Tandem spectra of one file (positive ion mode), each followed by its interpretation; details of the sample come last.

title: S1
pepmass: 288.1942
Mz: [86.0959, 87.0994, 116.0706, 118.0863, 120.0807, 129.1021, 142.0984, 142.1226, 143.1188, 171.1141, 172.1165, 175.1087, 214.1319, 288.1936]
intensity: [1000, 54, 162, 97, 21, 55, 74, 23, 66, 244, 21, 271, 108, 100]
assignment: ["C5H12N+", null, "C5H10NO2+", "C5H12NO2+", null, "C6H13N2O+", null, null, "C7H15N2O+", "C8H15N2O2+", null, "C7H15N2O3+", null, "C13H26N3O4+ precursor"]
Interpretation: [M+H]+ of C13H25N3O4; a weak lead is Ile-Gly-Val, CCC(C)C(N)C(=O)NCC(=O)NC(C(=O)O)C(C)C or something close to it. Confidence 0.54. RT = 32 s.
Structure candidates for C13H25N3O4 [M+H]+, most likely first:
  Ile-Gly-Val, CCC(C)C(N)C(=O)NCC(=O)NC(C(=O)O)C(C)C: 54%
  Leu-Gly-Val, CC(C)CC(N)C(=O)NCC(=O)NC(C(=O)O)C(C)C: 6%
  not listed: 40%

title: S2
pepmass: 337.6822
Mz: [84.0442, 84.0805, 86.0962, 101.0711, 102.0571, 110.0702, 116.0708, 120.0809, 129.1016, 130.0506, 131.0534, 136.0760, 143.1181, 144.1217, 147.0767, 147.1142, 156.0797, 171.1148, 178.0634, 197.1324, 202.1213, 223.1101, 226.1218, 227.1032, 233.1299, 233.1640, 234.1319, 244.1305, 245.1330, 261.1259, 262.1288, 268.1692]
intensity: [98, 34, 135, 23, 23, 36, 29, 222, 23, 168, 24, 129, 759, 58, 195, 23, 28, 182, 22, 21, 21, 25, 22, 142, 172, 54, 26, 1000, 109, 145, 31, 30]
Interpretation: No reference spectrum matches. No confident formula. By mass alone: 120.0809 C8H10N+, 86.0962 C5H12N+. Often a marker: 120.0809 (phenylalanine immonium); isomers are possible. RT = 32 s

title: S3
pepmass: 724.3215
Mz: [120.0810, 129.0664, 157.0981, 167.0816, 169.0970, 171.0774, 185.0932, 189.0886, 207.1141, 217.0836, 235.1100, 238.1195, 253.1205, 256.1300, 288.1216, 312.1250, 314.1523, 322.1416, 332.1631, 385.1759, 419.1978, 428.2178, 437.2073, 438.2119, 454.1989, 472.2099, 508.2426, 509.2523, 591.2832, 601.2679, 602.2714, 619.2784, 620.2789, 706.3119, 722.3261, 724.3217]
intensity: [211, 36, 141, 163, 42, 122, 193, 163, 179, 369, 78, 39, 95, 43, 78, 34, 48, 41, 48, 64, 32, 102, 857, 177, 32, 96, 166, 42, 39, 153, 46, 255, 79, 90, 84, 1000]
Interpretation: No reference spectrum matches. Ranked ion formulas (unconfirmed): C41H46N3O9+, score 0.10. Neutral losses: H2O to 706.3119. By mass alone: 120.0810 C8H10N+. Often a marker: 120.0810 (phenylalanine immonium); isomers are possible. RT = 34 s

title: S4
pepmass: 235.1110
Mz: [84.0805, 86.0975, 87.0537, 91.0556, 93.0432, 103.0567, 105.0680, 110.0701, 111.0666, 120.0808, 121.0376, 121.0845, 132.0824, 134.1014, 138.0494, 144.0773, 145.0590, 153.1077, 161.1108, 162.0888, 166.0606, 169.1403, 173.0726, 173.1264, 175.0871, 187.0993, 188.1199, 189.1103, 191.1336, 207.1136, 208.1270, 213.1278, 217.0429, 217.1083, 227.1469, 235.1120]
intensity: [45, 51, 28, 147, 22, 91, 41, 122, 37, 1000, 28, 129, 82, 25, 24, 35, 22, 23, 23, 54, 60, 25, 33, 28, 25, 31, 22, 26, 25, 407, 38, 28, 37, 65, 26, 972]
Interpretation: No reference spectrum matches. Ranked ion formulas (unconfirmed): C9H19N2O3S+, score 0.27. By mass alone: 86.0975 C5H12N+. RT = 40 s

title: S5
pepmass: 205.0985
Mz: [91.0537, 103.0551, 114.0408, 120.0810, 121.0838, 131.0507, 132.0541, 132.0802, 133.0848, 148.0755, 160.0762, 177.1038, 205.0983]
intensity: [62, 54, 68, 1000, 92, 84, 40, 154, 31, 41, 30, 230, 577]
assignment: ["C7H7+", "C8H7+", null, "C8H10N+", null, null, null, "C9H10N+", null, "C9H10NO+", null, null, "C11H13N2O2+ precursor"]
Interpretation: [M+H]+ of C11H12N2O2; a weak lead is O=C1CNC(=O)C(Cc2ccccc2)N1 or something close to it. Confidence 0.57. RT = 42 s.
Structure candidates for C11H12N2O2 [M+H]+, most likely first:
  O=C1CNC(=O)C(Cc2ccccc2)N1: 57%
  not listed: 43%

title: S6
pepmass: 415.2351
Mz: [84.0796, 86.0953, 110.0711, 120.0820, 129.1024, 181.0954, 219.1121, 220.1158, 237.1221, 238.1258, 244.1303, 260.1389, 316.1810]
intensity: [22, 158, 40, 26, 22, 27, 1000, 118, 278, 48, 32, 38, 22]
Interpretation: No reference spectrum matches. Ranked ion formulas (unconfirmed): C22H31N4O4+, score 0.14. By mass alone: 86.0953 C5H12N+. Often a marker: 86.0953 (leucine or isoleucine immonium); isomers are possible. RT = 49 s

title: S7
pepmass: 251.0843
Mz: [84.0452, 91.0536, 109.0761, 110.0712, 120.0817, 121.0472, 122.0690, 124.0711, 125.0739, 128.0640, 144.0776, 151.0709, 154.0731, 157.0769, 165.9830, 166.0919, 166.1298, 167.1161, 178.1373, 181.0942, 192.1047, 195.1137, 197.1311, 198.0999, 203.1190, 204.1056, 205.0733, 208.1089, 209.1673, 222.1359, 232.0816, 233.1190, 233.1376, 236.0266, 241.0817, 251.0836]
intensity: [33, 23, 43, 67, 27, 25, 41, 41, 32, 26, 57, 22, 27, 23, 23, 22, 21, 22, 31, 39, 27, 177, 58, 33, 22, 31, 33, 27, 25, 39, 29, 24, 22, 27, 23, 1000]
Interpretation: Tentative composition C10H16N2NaO2S+. Another ion of the same compound would help confirm this. RT = 53 s

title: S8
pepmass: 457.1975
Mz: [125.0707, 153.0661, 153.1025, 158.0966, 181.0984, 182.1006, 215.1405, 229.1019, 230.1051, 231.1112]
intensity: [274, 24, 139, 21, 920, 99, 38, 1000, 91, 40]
assignment: ["C6H9N2O+", null, "C8H13N2O+", null, null, null, null, null, null, null]
Interpretation: Tentative composition C20H33N4O4S2+. Confidence 0.85. RT = 53 s

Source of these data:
Source given for the study: Escherichia coli
MS platform: maXis 4G
Preparation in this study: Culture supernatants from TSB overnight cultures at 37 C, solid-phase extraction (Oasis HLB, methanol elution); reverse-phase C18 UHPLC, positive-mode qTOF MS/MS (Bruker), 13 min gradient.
Medium: tryptic soy broth
Extract: solid-phase extraction, methanol eluate
Material: culture supernatant
Project: AMG Bloom Attack
Keywords: bacteria, cultures, bloom
